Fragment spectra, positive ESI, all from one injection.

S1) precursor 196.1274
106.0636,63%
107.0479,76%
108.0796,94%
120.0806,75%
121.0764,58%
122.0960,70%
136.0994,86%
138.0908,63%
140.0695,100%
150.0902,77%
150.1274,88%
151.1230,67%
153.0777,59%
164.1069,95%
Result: No confident formula. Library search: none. It comes off at 3.8 min.

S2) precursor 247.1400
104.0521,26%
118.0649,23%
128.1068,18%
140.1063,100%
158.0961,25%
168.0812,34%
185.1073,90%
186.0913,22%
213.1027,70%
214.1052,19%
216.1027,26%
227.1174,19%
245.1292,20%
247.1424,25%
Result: Ranked ion formulas (unconfirmed): C14H19N2O2+ 0.13. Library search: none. It comes off at 4.1 min.

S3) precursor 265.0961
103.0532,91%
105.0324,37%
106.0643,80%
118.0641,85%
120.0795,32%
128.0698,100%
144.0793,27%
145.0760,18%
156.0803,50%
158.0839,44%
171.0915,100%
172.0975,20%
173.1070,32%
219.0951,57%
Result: Ranked ion formulas (unconfirmed): C16H13N2O2+ 0.84; C13H17N2O2S+ 0.13. Under C16H13N2O2+: peaks explained: 156.0803 C11H10N+, 145.0760 C9H9N2+, 118.0641 C8H8N+, 106.0643 C7H8N+, 105.0324 C7H5O+, 103.0532 C8H7+. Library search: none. It comes off at 4.0 min.

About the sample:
Source: Photorhabdus or Xenorhabdus
Mass spectrometer: impact
Study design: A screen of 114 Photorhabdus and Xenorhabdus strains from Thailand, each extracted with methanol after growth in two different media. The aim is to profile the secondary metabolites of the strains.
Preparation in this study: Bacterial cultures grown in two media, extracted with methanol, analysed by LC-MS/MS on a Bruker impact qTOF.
Method: Bruker impact qTOF LC-MS/MS
Material: bacterial culture extract
Extract: methanol
Project: PhotoXeno Thai screen
Tags: Thailand, Bacteria, Xenorhabdus, Photorhabdus
